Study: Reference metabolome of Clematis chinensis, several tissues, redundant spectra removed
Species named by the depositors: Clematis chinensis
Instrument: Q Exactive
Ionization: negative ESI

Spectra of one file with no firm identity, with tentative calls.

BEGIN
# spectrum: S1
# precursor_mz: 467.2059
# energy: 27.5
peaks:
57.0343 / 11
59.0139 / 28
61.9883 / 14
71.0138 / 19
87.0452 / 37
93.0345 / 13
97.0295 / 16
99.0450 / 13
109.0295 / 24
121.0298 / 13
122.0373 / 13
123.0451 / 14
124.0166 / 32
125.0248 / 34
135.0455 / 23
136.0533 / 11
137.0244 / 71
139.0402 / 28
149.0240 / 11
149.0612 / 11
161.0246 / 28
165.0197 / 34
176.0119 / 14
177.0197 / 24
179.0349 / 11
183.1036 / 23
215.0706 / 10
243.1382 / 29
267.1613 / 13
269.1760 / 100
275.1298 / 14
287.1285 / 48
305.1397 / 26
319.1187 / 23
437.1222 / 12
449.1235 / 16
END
Low-mass fragments fit 139.0402 C7H7O3-, 125.0248 C6H5O3-, 109.0295 C6H5O2-, 87.0452 C4H7O2-, 59.0139 C2H3O2-. Ranked ion formulas (unconfirmed): C20H36O10P- 0.44; C27H31O7- 0.23.

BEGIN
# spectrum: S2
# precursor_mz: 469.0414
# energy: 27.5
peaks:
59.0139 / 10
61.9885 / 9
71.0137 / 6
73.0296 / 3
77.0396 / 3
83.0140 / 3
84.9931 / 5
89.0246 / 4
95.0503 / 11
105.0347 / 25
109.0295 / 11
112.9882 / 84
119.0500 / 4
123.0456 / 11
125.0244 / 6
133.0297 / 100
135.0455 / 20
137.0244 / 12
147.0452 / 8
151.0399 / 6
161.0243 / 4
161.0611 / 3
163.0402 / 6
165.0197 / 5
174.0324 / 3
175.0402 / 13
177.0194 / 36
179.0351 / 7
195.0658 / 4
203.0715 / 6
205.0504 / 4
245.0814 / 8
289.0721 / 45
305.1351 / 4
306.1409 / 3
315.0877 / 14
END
Tentative composition C22H13O12-.

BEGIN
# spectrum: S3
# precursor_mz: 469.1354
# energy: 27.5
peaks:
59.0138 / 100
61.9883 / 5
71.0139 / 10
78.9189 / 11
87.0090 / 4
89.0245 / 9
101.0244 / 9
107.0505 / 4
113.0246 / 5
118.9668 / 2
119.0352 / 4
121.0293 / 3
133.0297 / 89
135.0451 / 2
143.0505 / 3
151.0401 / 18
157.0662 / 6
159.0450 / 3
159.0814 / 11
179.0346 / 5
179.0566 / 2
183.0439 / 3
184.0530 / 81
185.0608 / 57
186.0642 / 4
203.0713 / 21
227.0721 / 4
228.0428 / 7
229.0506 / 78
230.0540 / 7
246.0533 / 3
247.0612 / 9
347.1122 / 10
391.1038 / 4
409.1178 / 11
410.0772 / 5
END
Tentative composition C21H25O12-.

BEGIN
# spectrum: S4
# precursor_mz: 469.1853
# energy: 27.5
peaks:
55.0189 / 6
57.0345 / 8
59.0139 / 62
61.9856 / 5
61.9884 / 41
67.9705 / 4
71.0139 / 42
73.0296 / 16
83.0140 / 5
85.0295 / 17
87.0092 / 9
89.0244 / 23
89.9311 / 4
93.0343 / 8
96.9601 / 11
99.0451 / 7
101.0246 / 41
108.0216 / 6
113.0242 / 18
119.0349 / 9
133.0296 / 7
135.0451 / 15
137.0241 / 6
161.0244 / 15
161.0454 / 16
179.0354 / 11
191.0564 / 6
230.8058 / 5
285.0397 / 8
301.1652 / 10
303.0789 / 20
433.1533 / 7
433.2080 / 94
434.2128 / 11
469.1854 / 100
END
Precursor loses HCl to 433.2080. Low-mass fragments fit 113.0242 C5H5O3-, 101.0246 C4H5O3-, 89.0244 C3H5O3-, 71.0139 C3H3O2-, 59.0139 C2H3O2-. Possible markers: 113.0242 (hexuronic acid or hexose fragment), 89.0244 (lactate).

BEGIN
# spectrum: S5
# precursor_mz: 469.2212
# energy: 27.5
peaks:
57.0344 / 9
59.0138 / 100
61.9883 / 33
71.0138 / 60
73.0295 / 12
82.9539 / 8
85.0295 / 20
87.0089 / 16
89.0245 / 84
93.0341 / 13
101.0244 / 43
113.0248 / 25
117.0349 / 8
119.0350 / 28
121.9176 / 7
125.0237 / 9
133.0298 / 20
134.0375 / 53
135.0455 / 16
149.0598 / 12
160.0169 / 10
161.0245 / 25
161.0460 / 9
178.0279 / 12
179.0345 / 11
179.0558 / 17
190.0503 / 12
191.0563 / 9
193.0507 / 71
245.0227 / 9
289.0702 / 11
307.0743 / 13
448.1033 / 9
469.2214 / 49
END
Low-mass fragments fit 113.0248 C5H5O3-, 101.0244 C4H5O3-, 89.0245 C3H5O3-, 71.0138 C3H3O2-, 59.0138 C2H3O2-. Possible markers: 113.0248 (hexuronic acid or hexose fragment), 89.0245 (lactate).

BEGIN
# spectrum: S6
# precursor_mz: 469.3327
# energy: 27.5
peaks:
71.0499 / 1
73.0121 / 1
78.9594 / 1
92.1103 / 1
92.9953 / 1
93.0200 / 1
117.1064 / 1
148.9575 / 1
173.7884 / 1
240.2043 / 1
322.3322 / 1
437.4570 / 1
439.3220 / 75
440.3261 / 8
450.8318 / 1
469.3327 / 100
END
Precursor loses CH2O to 439.3220. Ranked ion formulas (unconfirmed): C30H45O4- 0.58.

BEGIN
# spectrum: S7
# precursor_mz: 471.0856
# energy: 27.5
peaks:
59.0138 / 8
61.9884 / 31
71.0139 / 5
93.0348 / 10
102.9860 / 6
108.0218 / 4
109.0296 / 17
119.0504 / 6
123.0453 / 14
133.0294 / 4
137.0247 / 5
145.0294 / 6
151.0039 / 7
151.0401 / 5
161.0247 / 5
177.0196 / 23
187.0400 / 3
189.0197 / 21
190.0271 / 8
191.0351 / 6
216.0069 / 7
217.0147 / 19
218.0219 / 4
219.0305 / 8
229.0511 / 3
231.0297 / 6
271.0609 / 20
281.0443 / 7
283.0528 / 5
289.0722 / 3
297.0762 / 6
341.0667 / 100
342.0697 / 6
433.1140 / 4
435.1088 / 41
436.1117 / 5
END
Precursor loses HCl to 435.1088. Low-mass fragments fit 123.0453 C7H7O2-, 109.0296 C6H5O2-, 93.0348 C6H5O-, 59.0138 C2H3O2-.

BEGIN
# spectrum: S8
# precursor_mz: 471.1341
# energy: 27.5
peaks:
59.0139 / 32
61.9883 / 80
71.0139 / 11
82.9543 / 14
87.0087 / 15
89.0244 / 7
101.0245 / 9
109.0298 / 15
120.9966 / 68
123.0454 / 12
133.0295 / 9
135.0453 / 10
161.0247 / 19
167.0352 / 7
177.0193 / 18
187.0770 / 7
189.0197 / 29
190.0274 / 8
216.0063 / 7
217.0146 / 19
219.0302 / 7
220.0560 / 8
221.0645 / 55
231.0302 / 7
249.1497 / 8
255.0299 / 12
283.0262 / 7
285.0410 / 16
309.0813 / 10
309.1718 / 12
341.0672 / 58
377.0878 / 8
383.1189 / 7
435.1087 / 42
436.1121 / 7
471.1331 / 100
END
Precursor loses C6H10O5 to 309.0813. Low-mass fragments fit 123.0454 C7H7O2-, 109.0298 C6H5O2-, 87.0087 C3H3O3-, 71.0139 C3H3O2-, 59.0139 C2H3O2-. Ranked ion formulas (unconfirmed): C22H23N4O6S- 0.21.

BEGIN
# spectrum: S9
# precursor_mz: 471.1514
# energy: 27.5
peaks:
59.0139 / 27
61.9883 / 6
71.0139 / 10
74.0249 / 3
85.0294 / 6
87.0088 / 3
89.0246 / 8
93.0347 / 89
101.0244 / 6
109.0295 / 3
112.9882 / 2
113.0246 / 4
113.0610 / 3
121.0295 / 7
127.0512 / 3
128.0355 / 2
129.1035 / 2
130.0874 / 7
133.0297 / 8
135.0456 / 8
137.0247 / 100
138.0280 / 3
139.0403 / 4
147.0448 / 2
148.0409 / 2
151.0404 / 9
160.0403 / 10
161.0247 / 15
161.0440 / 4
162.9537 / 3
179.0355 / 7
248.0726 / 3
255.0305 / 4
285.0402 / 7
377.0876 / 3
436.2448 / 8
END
Ion C21H27O12-, likely [M-H]- of C21H28O12; structure open.

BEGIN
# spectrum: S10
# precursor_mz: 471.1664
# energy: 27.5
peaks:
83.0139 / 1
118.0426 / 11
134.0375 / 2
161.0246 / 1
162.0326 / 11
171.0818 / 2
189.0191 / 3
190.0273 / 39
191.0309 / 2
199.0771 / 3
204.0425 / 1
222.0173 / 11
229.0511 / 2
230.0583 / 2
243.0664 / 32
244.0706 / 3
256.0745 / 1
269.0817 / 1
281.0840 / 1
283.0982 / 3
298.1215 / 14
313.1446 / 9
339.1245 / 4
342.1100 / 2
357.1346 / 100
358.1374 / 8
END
Tentative composition C25H27O9-.

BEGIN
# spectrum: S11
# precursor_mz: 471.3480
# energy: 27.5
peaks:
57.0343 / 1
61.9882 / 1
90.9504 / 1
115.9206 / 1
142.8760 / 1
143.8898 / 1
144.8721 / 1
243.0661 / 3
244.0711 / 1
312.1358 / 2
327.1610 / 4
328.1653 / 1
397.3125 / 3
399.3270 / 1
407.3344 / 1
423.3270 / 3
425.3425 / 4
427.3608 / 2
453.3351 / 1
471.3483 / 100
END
Precursor loses CH2O2 to 425.3425. Composition C30H47O4-; not identified further.

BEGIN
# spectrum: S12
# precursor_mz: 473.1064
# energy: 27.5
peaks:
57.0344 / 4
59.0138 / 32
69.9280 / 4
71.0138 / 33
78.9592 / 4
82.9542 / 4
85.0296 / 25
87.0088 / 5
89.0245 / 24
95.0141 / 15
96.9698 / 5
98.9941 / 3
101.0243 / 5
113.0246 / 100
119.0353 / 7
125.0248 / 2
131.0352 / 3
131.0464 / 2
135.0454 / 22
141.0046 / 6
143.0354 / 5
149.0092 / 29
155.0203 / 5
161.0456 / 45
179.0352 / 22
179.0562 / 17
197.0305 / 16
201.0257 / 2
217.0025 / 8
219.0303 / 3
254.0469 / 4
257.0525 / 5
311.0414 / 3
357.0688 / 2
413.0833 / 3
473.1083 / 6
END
Low-mass fragments fit 113.0246 C5H5O3-, 89.0245 C3H5O3-, 85.0296 C4H5O2-, 71.0138 C3H3O2-, 59.0138 C2H3O2-. Possible markers: 113.0246 (hexuronic acid or hexose fragment), 89.0245 (lactate). Ranked ion formulas (unconfirmed): C16H26O14P- 0.60; C18H21N2O13- 0.10.

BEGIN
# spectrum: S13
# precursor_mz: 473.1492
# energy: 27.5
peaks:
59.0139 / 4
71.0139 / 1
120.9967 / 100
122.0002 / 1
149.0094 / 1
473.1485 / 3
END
Ranked ion formulas (unconfirmed): C21H29O10S- 0.19; C22H25N4O6S- 0.14.

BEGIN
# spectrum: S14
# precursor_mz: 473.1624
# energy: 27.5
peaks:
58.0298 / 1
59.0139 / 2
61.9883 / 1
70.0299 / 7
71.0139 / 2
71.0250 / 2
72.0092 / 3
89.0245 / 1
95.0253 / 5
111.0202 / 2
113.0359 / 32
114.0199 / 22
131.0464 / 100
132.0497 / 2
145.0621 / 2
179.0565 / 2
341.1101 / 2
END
Low-mass fragments fit 114.0199 C4H4NO3-, 113.0359 C4H5N2O2-, 70.0299 C3H4NO-.

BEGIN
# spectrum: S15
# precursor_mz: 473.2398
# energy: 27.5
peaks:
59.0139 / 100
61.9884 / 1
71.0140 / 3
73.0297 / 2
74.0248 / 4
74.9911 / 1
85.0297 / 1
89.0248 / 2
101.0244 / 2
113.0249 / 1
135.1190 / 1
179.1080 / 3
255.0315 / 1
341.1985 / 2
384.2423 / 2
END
Tentative composition C23H37O10-.

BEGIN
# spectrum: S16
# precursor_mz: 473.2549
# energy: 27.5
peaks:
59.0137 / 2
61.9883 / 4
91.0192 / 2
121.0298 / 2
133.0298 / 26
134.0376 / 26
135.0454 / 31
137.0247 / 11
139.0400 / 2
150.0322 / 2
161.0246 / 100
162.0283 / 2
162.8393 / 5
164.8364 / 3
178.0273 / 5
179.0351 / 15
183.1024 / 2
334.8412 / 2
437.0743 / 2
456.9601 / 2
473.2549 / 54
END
Tentative composition C27H37O7-.
